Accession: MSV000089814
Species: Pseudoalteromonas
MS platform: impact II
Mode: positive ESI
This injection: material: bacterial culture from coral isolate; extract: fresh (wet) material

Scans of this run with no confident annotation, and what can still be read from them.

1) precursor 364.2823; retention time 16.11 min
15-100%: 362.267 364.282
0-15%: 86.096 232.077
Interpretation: Ion formula probably C20H39NNaO3+.

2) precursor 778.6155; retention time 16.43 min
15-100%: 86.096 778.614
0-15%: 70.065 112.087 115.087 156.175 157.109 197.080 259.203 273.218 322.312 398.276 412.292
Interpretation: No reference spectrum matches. No formula scored well. By mass alone: 156.175 C10H22N+, 115.087 C5H11N2O+, 86.096 C5H12N+, 70.065 C4H8N+.

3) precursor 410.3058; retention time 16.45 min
15-100%: 410.305 [precursor]
0-15%: 81.070 [C6H9+] 107.049 [C7H7O+] 172.076 [C11H10NO+] 201.079 [C12H11NO2+•] 202.082 214.086 [C13H12NO2+] 215.092 304.265
Interpretation: Ion formula probably C27H40NO2+.

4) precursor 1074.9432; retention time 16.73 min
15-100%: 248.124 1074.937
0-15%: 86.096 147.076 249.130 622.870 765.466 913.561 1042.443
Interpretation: Ion formula probably C70H124NO6+.

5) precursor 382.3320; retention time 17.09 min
15-100%: 86.097 [C5H12N+] 146.118 [C7H16NO2+] 380.317 382.329 [precursor]
0-15%: 70.065 [C4H8N+] 81.070 [C6H9+] 87.100 95.086 [C7H11+] 121.103 130.087 [C6H12NO2+] 147.121 322.310 [C21H40NO+ (loss of C2H4O2)]
Interpretation: Tentatively the lipid FA 17:1 amide of leucine (C23H43NO3, [M+H]+).

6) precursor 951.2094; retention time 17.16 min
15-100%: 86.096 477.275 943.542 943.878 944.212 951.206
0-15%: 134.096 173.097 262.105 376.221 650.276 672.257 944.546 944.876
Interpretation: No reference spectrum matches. No formula scored well. By mass alone: 134.096 C9H12N+, 86.096 C5H12N+.

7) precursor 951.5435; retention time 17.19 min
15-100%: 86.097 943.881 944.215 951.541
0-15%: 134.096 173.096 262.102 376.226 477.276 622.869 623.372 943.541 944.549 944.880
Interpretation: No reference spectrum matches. No formula scored well. By mass alone: 134.096 C9H12N+, 86.097 C5H12N+.

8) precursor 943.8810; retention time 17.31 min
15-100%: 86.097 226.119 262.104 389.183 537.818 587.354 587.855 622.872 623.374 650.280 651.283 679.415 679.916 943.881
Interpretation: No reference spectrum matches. No formula scored well. By mass alone: 86.097 C5H12N+.

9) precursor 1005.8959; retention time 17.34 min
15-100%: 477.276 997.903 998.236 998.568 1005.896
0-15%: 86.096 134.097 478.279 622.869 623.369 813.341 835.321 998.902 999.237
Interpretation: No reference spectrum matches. No formula scored well. By mass alone: 134.097 C9H12N+, 86.096 C5H12N+.

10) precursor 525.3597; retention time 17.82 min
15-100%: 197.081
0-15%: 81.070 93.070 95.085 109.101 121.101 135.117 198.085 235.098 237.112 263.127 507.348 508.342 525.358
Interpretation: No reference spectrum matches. Tentative formulas, best first: C33H49O5+ 0.65. If C33H49O5+: main product ions: 507.348 C33H47O4+, 263.127 C15H19O4+, 237.112 C13H17O4+, 235.098 C13H15O4+, 197.081 C10H13O4+, 135.117 C10H15+, 121.101 C9H13+, 109.101 C8H13+, 95.085 C7H11+, 93.070 C7H9+, 81.070 C6H9+.

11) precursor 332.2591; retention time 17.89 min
15-100%: 332.259 [precursor]
0-15%: 96.045 [C5H6NO+] 120.045 [C7H6NO+] 122.024 [C6H4NO2+] 122.060 [C7H8NO+] 134.061 136.040 [C7H6NO2+] 138.056 150.055 [C8H8NO2+]
Interpretation: Ion formula probably C21H34NO2+.

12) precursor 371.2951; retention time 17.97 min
15-100%: 107.049 [C7H7O+] 119.049 [C8H7O+] 147.044 [C9H7O2+] 371.294 [precursor]
0-15%: 91.054 [C7H7+] 133.063 134.061 148.048
Interpretation: Ion formula probably C25H39O2+.

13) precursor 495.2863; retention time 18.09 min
15-100%: 166.050 [C8H8NO3+] 183.077 [C8H11N2O3+] 275.104 [C14H15N2O4+] 282.280 477.274 [C29H37N2O4+ (loss of H2O)] 495.285 [precursor]
0-15%: 107.049 [C7H7O+] 109.101 [C8H13+] 121.102 [C9H13+] 140.071 [C7H10NO2+] 147.117 [C11H15+] 165.066 [C8H9N2O2+] 229.160 478.278
Interpretation: Ion C29H39N2O5+, likely [M+H]+ of C29H38N2O5; structure open.
Candidates for C29H38N2O5 [M+H]+, with the chance of each: 8% Ikarugamycin epoxide, CCC1C(C)CC2C3CC4C=CC(O)=C5C(=O)NC(CCCNC(=O)C=CCC4C3C3OC3C12)C5=O; 8% Xanthobaccin C, CCC1CC2CC3C4CC=CC(=O)NCCCC5NC(=O)C(=C5O)C(=O)C=CC4CC(=O)C3C2C1C; 84% other

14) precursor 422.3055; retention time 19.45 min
15-100%: 422.305 [precursor]
0-15%: 136.038 150.055 [C8H8NO2+] 212.070 [C13H10NO2+] 214.086 [C13H12NO2+] 228.102 [C14H14NO2+] 240.105 344.258 [C22H34NO2+ (loss of C6H6)]
Interpretation: Ion formula probably C28H40NO2+.

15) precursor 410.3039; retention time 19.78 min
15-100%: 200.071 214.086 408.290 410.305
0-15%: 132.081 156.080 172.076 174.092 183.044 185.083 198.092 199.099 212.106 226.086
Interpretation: The ion is C25H41NNaO2+. Another ion of the same compound would help confirm this.

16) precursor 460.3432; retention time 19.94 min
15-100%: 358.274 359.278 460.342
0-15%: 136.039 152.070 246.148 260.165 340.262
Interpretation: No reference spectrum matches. Tentative formulas, best first: C28H46NO4+ 0.82. The first would be C28H45NO4 as [M+H]+. If C28H46NO4+: fragment formulas: 358.274 C23H36NO2+, 260.165 C16H22NO2+, 246.148 C15H20NO2+, 152.070 C8H10NO2+, 136.039 C7H6NO2+.

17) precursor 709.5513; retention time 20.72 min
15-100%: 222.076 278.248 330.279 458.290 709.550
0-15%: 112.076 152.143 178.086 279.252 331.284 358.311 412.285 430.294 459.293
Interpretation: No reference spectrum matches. No formula scored well. By mass alone: 152.143 C10H18N+, 112.076 C6H10NO+.

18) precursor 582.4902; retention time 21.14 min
15-100%: 564.477 [C38H62NO2+ (loss of H2O)] 582.488 [precursor]
0-15%: 179.057 [C9H9NO3+•] 192.066 [C10H10NO3+] 316.190 [C19H26NO3+] 346.273 [C22H36NO2+] 374.269 [C23H36NO3+] 520.469 536.483 [C37H62NO+ (loss of CH2O2)] 537.487 565.480 580.489
Interpretation: Ion formula probably C38H64NO3+.

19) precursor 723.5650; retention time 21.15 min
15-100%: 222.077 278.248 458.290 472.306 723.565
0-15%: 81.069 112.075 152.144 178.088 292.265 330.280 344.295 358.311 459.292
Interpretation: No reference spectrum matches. No formula scored well. By mass alone: 152.144 C10H18N+, 81.069 C6H9+.

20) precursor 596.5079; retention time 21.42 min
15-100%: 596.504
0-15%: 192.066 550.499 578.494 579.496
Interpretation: Ion formula probably C35H67N2O5+. What was isolated is the M+1 isotope of that ion.

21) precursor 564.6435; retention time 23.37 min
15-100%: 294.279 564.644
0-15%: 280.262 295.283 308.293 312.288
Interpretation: Ion formula probably C39H82N+. This scan alone may not settle the call.
